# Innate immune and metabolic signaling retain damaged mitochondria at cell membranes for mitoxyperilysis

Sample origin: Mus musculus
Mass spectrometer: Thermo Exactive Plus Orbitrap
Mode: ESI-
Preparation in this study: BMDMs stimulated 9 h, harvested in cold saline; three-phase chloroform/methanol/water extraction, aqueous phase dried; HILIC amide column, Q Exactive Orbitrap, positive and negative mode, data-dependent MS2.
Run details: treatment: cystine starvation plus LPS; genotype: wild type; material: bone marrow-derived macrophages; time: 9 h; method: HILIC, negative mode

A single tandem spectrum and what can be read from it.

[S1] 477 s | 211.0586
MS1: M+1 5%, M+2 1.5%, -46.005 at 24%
85.0292 5 C4H5O2- (loss of C4H7NaO3)
129.0193 4 C5H5O4- (loss of C3H7NaO)
129.0558 100 C6H9O3- (loss of C2H3NaO2)
Annotation: Ion formula probably C8H12NaO5-. Another ion of the same compound would help confirm this.
